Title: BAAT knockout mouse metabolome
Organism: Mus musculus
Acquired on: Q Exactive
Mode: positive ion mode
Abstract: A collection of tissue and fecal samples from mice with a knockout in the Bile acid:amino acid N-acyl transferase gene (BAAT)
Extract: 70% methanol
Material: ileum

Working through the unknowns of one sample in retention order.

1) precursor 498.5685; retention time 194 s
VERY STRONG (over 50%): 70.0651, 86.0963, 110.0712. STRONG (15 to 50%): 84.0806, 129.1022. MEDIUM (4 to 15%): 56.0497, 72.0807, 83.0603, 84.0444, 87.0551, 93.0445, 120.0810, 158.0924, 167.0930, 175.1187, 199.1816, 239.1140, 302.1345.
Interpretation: Fragments with one fitting formula: 158.0924 C6H12N3O2+, 129.1022 C6H13N2O+, 120.0810 C8H10N+, 110.0712 C5H8N3+, 93.0445 C5H5N2+, 87.0551 C3H7N2O+, 86.0963 C5H12N+, 84.0806 C5H10N+, 84.0444 C4H6NO+, 83.0603 C4H7N2+, 72.0807 C4H10N+, 70.0651 C4H8N+, 56.0497 C3H6N+. Often a marker: 110.0712 (histidine immonium), 86.0963 (leucine or isoleucine immonium), 84.0806 (lysine or pipecolate immonium); isomers are possible.

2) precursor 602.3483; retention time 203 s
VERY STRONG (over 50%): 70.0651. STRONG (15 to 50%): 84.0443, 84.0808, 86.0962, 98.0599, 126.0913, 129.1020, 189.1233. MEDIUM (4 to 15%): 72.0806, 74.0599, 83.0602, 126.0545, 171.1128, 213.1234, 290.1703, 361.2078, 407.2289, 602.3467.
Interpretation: Fragments with one fitting formula: 171.1128 C8H15N2O2+, 129.1020 C6H13N2O+, 126.0913 C7H12NO+, 126.0545 C6H8NO2+, 98.0599 C5H8NO+, 86.0962 C5H12N+, 84.0808 C5H10N+, 84.0443 C4H6NO+, 83.0602 C4H7N2+, 74.0599 C3H8NO+, 72.0806 C4H10N+, 70.0651 C4H8N+. Often a marker: 86.0962 (leucine or isoleucine immonium), 84.0808 (lysine or pipecolate immonium), 84.0443 (glutamate or glutamine fragment); isomers are possible. Ranked ion formulas (unconfirmed): C25H52N3O13+, score 0.10.

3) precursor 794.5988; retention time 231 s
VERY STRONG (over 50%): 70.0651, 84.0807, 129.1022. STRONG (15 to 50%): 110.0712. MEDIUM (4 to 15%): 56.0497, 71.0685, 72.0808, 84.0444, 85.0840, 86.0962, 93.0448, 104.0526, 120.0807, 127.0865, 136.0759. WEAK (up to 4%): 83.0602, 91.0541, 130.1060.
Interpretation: Fragments with one fitting formula: 136.0759 C8H10NO+, 129.1022 C6H13N2O+, 120.0807 C8H10N+, 110.0712 C5H8N3+, 86.0962 C5H12N+, 84.0807 C5H10N+, 84.0444 C4H6NO+, 72.0808 C4H10N+, 70.0651 C4H8N+, 56.0497 C3H6N+. Often a marker: 110.0712 (histidine immonium), 84.0807 (lysine or pipecolate immonium), 70.0651 (proline immonium); isomers are possible.

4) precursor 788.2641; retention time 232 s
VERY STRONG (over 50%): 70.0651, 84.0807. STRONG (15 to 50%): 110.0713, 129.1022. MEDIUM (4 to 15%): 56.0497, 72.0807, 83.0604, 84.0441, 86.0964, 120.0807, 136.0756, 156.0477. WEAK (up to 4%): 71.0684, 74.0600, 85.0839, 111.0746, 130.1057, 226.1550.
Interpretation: Fragments with one fitting formula: 136.0756 C8H10NO+, 129.1022 C6H13N2O+, 120.0807 C8H10N+, 110.0713 C5H8N3+, 86.0964 C5H12N+, 84.0807 C5H10N+, 84.0441 C4H6NO+, 83.0604 C4H7N2+, 72.0807 C4H10N+, 70.0651 C4H8N+, 56.0497 C3H6N+. Often a marker: 110.0713 (histidine immonium), 84.0807 (lysine or pipecolate immonium), 70.0651 (proline immonium); isomers are possible.

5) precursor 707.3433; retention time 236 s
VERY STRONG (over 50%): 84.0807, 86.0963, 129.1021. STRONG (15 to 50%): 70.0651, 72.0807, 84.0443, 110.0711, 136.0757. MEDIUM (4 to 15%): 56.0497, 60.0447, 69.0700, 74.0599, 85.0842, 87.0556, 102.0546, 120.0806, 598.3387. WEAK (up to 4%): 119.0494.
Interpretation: Fragments with one fitting formula: 136.0757 C8H10NO+, 129.1021 C6H13N2O+, 120.0806 C8H10N+, 110.0711 C5H8N3+, 102.0546 C4H8NO2+, 86.0963 C5H12N+, 84.0807 C5H10N+, 84.0443 C4H6NO+, 74.0599 C3H8NO+, 72.0807 C4H10N+, 70.0651 C4H8N+, 69.0700 C5H9+, 56.0497 C3H6N+. Often a marker: 136.0757 (tyrosine immonium), 110.0711 (histidine immonium), 86.0963 (leucine or isoleucine immonium); isomers are possible.

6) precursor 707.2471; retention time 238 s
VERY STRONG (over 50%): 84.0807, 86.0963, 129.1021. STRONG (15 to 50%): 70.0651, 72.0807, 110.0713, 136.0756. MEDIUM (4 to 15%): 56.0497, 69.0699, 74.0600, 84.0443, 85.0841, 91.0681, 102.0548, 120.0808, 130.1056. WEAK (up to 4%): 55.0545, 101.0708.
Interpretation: Fragments with one fitting formula: 136.0756 C8H10NO+, 129.1021 C6H13N2O+, 120.0808 C8H10N+, 110.0713 C5H8N3+, 102.0548 C4H8NO2+, 86.0963 C5H12N+, 84.0807 C5H10N+, 84.0443 C4H6NO+, 74.0600 C3H8NO+, 72.0807 C4H10N+, 70.0651 C4H8N+, 69.0699 C5H9+, 56.0497 C3H6N+. Often a marker: 136.0756 (tyrosine immonium), 110.0713 (histidine immonium), 86.0963 (leucine or isoleucine immonium); isomers are possible.

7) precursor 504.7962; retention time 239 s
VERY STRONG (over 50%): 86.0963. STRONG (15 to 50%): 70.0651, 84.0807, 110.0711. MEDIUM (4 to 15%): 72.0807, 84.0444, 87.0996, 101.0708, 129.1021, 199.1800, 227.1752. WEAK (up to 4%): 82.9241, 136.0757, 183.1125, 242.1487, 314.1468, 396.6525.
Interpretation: Fragments with one fitting formula: 129.1021 C6H13N2O+, 110.0711 C5H8N3+, 86.0963 C5H12N+, 84.0807 C5H10N+, 84.0444 C4H6NO+, 72.0807 C4H10N+, 70.0651 C4H8N+. Often a marker: 110.0711 (histidine immonium), 86.0963 (leucine or isoleucine immonium), 84.0807 (lysine or pipecolate immonium); isomers are possible.

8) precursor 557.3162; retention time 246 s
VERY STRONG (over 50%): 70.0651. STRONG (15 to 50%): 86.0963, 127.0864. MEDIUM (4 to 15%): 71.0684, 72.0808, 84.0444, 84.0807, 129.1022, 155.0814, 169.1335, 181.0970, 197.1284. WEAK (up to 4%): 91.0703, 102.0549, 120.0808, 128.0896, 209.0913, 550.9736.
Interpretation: Fragments with one fitting formula: 169.1335 C9H17N2O+, 155.0814 C7H11N2O2+, 129.1022 C6H13N2O+, 127.0864 C6H11N2O+, 86.0963 C5H12N+, 84.0807 C5H10N+, 84.0444 C4H6NO+, 72.0808 C4H10N+, 70.0651 C4H8N+. Often a marker: 86.0963 (leucine or isoleucine immonium), 70.0651 (proline immonium); isomers are possible.

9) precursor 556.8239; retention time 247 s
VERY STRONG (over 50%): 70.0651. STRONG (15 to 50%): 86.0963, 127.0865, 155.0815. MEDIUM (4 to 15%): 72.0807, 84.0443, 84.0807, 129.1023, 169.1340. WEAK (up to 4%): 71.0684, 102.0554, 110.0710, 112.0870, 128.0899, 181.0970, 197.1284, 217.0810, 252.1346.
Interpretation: Fragments with one fitting formula: 155.0815 C7H11N2O2+, 129.1023 C6H13N2O+, 127.0865 C6H11N2O+, 86.0963 C5H12N+, 84.0807 C5H10N+, 84.0443 C4H6NO+, 72.0807 C4H10N+, 70.0651 C4H8N+. Often a marker: 86.0963 (leucine or isoleucine immonium), 70.0651 (proline immonium); isomers are possible.

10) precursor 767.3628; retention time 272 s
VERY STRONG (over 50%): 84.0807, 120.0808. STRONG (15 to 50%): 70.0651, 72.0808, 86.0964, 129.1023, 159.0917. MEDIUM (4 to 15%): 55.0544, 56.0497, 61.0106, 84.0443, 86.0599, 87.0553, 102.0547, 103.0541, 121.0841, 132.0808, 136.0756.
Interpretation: Fragments with one fitting formula: 159.0917 C10H11N2+, 136.0756 C8H10NO+, 132.0808 C9H10N+, 129.1023 C6H13N2O+, 120.0808 C8H10N+, 103.0541 C8H7+, 102.0547 C4H8NO2+, 87.0553 C3H7N2O+, 86.0964 C5H12N+, 86.0599 C4H8NO+, 84.0807 C5H10N+, 84.0443 C4H6NO+, 72.0808 C4H10N+, 70.0651 C4H8N+, 56.0497 C3H6N+, 55.0544 C4H7+. Often a marker: 159.0917 (tryptophan immonium), 120.0808 (phenylalanine immonium), 86.0964 (leucine or isoleucine immonium); isomers are possible.

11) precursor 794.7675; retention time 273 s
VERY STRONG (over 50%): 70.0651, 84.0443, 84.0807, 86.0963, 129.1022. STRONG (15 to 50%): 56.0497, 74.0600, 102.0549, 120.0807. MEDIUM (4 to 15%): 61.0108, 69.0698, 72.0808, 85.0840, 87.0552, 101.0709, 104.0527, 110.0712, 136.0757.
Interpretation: Fragments with one fitting formula: 136.0757 C8H10NO+, 129.1022 C6H13N2O+, 120.0807 C8H10N+, 110.0712 C5H8N3+, 102.0549 C4H8NO2+, 101.0709 C4H9N2O+, 87.0552 C3H7N2O+, 86.0963 C5H12N+, 84.0807 C5H10N+, 84.0443 C4H6NO+, 74.0600 C3H8NO+, 72.0808 C4H10N+, 70.0651 C4H8N+, 69.0698 C5H9+, 56.0497 C3H6N+. Often a marker: 120.0807 (phenylalanine immonium), 86.0963 (leucine or isoleucine immonium), 84.0807 (lysine or pipecolate immonium); isomers are possible.

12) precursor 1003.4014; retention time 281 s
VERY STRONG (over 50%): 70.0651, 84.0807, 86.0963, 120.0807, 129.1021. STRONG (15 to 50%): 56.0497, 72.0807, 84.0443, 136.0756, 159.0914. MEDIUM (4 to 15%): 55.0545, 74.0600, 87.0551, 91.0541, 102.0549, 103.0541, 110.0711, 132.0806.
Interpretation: Fragments with one fitting formula: 159.0914 C10H11N2+, 136.0756 C8H10NO+, 132.0806 C9H10N+, 129.1021 C6H13N2O+, 120.0807 C8H10N+, 110.0711 C5H8N3+, 103.0541 C8H7+, 102.0549 C4H8NO2+, 91.0541 C7H7+, 87.0551 C3H7N2O+, 86.0963 C5H12N+, 84.0807 C5H10N+, 84.0443 C4H6NO+, 74.0600 C3H8NO+, 72.0807 C4H10N+, 70.0651 C4H8N+, 56.0497 C3H6N+, 55.0545 C4H7+. Often a marker: 159.0914 (tryptophan immonium), 136.0756 (tyrosine immonium), 120.0807 (phenylalanine immonium); isomers are possible.

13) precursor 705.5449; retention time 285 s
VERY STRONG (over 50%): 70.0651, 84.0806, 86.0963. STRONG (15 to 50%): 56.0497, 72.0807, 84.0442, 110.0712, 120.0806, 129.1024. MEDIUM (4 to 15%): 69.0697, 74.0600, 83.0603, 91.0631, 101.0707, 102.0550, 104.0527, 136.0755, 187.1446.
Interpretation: Fragments with one fitting formula: 136.0755 C8H10NO+, 129.1024 C6H13N2O+, 120.0806 C8H10N+, 110.0712 C5H8N3+, 102.0550 C4H8NO2+, 101.0707 C4H9N2O+, 86.0963 C5H12N+, 84.0806 C5H10N+, 84.0442 C4H6NO+, 83.0603 C4H7N2+, 74.0600 C3H8NO+, 72.0807 C4H10N+, 70.0651 C4H8N+, 69.0697 C5H9+, 56.0497 C3H6N+. Often a marker: 120.0806 (phenylalanine immonium), 110.0712 (histidine immonium), 86.0963 (leucine or isoleucine immonium); isomers are possible.

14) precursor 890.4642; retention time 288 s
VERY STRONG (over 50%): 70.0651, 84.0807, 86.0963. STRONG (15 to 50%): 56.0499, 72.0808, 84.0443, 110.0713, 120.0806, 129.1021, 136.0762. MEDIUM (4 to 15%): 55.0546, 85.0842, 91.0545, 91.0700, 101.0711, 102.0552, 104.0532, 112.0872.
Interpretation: Fragments with one fitting formula: 129.1021 C6H13N2O+, 120.0806 C8H10N+, 112.0872 C5H10N3+, 110.0713 C5H8N3+, 102.0552 C4H8NO2+, 101.0711 C4H9N2O+, 91.0545 C7H7+, 86.0963 C5H12N+, 84.0807 C5H10N+, 84.0443 C4H6NO+, 72.0808 C4H10N+, 70.0651 C4H8N+, 56.0499 C3H6N+, 55.0546 C4H7+. Often a marker: 120.0806 (phenylalanine immonium), 110.0713 (histidine immonium), 86.0963 (leucine or isoleucine immonium); isomers are possible.

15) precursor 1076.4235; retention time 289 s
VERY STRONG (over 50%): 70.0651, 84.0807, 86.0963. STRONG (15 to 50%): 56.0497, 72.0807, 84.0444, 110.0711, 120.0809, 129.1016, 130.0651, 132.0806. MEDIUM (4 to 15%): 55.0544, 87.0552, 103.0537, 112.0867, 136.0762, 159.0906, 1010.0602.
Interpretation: Fragments with one fitting formula: 132.0806 C9H10N+, 130.0651 C9H8N+, 120.0809 C8H10N+, 112.0867 C5H10N3+, 110.0711 C5H8N3+, 103.0537 C8H7+, 87.0552 C3H7N2O+, 86.0963 C5H12N+, 84.0807 C5H10N+, 84.0444 C4H6NO+, 72.0807 C4H10N+, 70.0651 C4H8N+, 56.0497 C3H6N+, 55.0544 C4H7+. Often a marker: 130.0651 (indole methylene), 120.0809 (phenylalanine immonium), 110.0711 (histidine immonium); isomers are possible.

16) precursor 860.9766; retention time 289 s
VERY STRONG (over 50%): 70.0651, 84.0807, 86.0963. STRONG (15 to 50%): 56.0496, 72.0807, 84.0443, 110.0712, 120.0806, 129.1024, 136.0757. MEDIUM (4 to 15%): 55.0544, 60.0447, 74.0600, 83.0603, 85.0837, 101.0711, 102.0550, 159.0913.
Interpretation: Fragments with one fitting formula: 159.0913 C10H11N2+, 136.0757 C8H10NO+, 129.1024 C6H13N2O+, 120.0806 C8H10N+, 110.0712 C5H8N3+, 102.0550 C4H8NO2+, 101.0711 C4H9N2O+, 86.0963 C5H12N+, 84.0807 C5H10N+, 84.0443 C4H6NO+, 83.0603 C4H7N2+, 74.0600 C3H8NO+, 72.0807 C4H10N+, 70.0651 C4H8N+, 60.0447 C2H6NO+, 56.0496 C3H6N+, 55.0544 C4H7+. Often a marker: 136.0757 (tyrosine immonium), 120.0806 (phenylalanine immonium), 110.0712 (histidine immonium); isomers are possible.

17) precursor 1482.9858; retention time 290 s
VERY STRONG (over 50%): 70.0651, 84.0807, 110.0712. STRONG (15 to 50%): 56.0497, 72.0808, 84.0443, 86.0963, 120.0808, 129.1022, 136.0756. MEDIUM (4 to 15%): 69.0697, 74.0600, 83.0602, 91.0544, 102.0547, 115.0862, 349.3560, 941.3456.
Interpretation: Fragments with one fitting formula: 136.0756 C8H10NO+, 129.1022 C6H13N2O+, 120.0808 C8H10N+, 115.0862 C5H11N2O+, 110.0712 C5H8N3+, 102.0547 C4H8NO2+, 91.0544 C7H7+, 86.0963 C5H12N+, 84.0807 C5H10N+, 84.0443 C4H6NO+, 83.0602 C4H7N2+, 74.0600 C3H8NO+, 72.0808 C4H10N+, 70.0651 C4H8N+, 69.0697 C5H9+, 56.0497 C3H6N+. Often a marker: 136.0756 (tyrosine immonium), 120.0808 (phenylalanine immonium), 110.0712 (histidine immonium); isomers are possible.

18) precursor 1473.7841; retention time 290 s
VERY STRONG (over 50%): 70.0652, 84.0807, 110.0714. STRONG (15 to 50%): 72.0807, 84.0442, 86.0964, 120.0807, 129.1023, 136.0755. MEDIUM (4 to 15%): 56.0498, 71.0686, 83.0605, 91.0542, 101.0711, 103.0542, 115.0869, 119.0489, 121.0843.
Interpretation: Fragments with one fitting formula: 136.0755 C8H10NO+, 129.1023 C6H13N2O+, 120.0807 C8H10N+, 115.0869 C5H11N2O+, 110.0714 C5H8N3+, 103.0542 C8H7+, 101.0711 C4H9N2O+, 91.0542 C7H7+, 86.0964 C5H12N+, 84.0807 C5H10N+, 84.0442 C4H6NO+, 83.0605 C4H7N2+, 72.0807 C4H10N+, 70.0652 C4H8N+, 56.0498 C3H6N+. Often a marker: 136.0755 (tyrosine immonium), 120.0807 (phenylalanine immonium), 110.0714 (histidine immonium); isomers are possible.

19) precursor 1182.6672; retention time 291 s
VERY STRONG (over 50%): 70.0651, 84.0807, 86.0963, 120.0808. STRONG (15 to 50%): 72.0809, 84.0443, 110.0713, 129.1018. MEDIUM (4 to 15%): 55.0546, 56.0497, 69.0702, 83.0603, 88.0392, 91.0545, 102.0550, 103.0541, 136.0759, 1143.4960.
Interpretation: Fragments with one fitting formula: 136.0759 C8H10NO+, 129.1018 C6H13N2O+, 120.0808 C8H10N+, 110.0713 C5H8N3+, 103.0541 C8H7+, 102.0550 C4H8NO2+, 91.0545 C7H7+, 88.0392 C3H6NO2+, 86.0963 C5H12N+, 84.0807 C5H10N+, 84.0443 C4H6NO+, 83.0603 C4H7N2+, 72.0809 C4H10N+, 70.0651 C4H8N+, 69.0702 C5H9+, 56.0497 C3H6N+, 55.0546 C4H7+. Often a marker: 120.0808 (phenylalanine immonium), 110.0713 (histidine immonium), 86.0963 (leucine or isoleucine immonium); isomers are possible.

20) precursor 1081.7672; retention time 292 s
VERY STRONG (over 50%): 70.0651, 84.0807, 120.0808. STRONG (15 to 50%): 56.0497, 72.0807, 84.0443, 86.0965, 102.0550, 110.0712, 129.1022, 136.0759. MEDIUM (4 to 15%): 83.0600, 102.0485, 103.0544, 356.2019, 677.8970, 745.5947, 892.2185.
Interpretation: Fragments with one fitting formula: 136.0759 C8H10NO+, 129.1022 C6H13N2O+, 120.0808 C8H10N+, 110.0712 C5H8N3+, 103.0544 C8H7+, 102.0550 C4H8NO2+, 86.0965 C5H12N+, 84.0807 C5H10N+, 84.0443 C4H6NO+, 83.0600 C4H7N2+, 72.0807 C4H10N+, 70.0651 C4H8N+, 56.0497 C3H6N+. Often a marker: 136.0759 (tyrosine immonium), 120.0808 (phenylalanine immonium), 110.0712 (histidine immonium); isomers are possible.

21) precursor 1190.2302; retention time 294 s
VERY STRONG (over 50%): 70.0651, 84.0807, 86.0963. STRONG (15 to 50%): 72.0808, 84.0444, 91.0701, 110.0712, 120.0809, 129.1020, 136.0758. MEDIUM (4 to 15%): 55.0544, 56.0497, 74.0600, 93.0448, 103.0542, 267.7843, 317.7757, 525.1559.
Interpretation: Fragments with one fitting formula: 136.0758 C8H10NO+, 129.1020 C6H13N2O+, 120.0809 C8H10N+, 110.0712 C5H8N3+, 103.0542 C8H7+, 93.0448 C5H5N2+, 86.0963 C5H12N+, 84.0807 C5H10N+, 84.0444 C4H6NO+, 74.0600 C3H8NO+, 72.0808 C4H10N+, 70.0651 C4H8N+, 56.0497 C3H6N+, 55.0544 C4H7+. Often a marker: 136.0758 (tyrosine immonium), 120.0809 (phenylalanine immonium), 110.0712 (histidine immonium); isomers are possible.

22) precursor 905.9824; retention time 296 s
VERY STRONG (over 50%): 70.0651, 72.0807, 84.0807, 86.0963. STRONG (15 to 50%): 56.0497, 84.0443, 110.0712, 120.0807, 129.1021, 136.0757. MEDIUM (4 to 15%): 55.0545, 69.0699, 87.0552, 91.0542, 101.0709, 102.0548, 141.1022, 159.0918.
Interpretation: Fragments with one fitting formula: 141.1022 C7H13N2O+, 136.0757 C8H10NO+, 129.1021 C6H13N2O+, 120.0807 C8H10N+, 110.0712 C5H8N3+, 102.0548 C4H8NO2+, 101.0709 C4H9N2O+, 91.0542 C7H7+, 87.0552 C3H7N2O+, 86.0963 C5H12N+, 84.0807 C5H10N+, 84.0443 C4H6NO+, 72.0807 C4H10N+, 70.0651 C4H8N+, 69.0699 C5H9+, 56.0497 C3H6N+, 55.0545 C4H7+. Often a marker: 136.0757 (tyrosine immonium), 120.0807 (phenylalanine immonium), 110.0712 (histidine immonium); isomers are possible.

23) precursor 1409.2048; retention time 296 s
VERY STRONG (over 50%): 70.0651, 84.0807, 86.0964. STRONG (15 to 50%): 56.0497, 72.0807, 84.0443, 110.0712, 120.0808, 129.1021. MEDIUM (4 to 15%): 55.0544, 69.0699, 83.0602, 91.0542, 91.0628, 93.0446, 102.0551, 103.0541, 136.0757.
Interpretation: Fragments with one fitting formula: 136.0757 C8H10NO+, 129.1021 C6H13N2O+, 120.0808 C8H10N+, 110.0712 C5H8N3+, 103.0541 C8H7+, 102.0551 C4H8NO2+, 93.0446 C5H5N2+, 91.0542 C7H7+, 86.0964 C5H12N+, 84.0807 C5H10N+, 84.0443 C4H6NO+, 83.0602 C4H7N2+, 72.0807 C4H10N+, 70.0651 C4H8N+, 69.0699 C5H9+, 56.0497 C3H6N+, 55.0544 C4H7+. Often a marker: 120.0808 (phenylalanine immonium), 110.0712 (histidine immonium), 86.0964 (leucine or isoleucine immonium); isomers are possible.

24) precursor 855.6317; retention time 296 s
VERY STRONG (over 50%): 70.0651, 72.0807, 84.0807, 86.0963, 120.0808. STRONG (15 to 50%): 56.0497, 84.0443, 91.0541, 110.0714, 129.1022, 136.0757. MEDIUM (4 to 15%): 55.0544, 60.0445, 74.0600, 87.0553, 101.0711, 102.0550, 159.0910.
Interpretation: Fragments with one fitting formula: 159.0910 C10H11N2+, 136.0757 C8H10NO+, 129.1022 C6H13N2O+, 120.0808 C8H10N+, 110.0714 C5H8N3+, 102.0550 C4H8NO2+, 101.0711 C4H9N2O+, 91.0541 C7H7+, 87.0553 C3H7N2O+, 86.0963 C5H12N+, 84.0807 C5H10N+, 84.0443 C4H6NO+, 74.0600 C3H8NO+, 72.0807 C4H10N+, 70.0651 C4H8N+, 60.0445 C2H6NO+, 56.0497 C3H6N+, 55.0544 C4H7+. Often a marker: 136.0757 (tyrosine immonium), 120.0808 (phenylalanine immonium), 110.0714 (histidine immonium); isomers are possible.

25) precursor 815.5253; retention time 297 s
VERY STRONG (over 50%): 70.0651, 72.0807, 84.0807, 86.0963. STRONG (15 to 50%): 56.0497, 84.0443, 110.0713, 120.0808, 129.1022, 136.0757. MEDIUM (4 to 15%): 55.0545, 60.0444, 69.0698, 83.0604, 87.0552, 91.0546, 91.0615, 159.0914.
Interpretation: Fragments with one fitting formula: 159.0914 C10H11N2+, 136.0757 C8H10NO+, 129.1022 C6H13N2O+, 120.0808 C8H10N+, 110.0713 C5H8N3+, 91.0546 C7H7+, 87.0552 C3H7N2O+, 86.0963 C5H12N+, 84.0807 C5H10N+, 84.0443 C4H6NO+, 83.0604 C4H7N2+, 72.0807 C4H10N+, 70.0651 C4H8N+, 69.0698 C5H9+, 60.0444 C2H6NO+, 56.0497 C3H6N+, 55.0545 C4H7+. Often a marker: 136.0757 (tyrosine immonium), 120.0808 (phenylalanine immonium), 110.0713 (histidine immonium); isomers are possible.
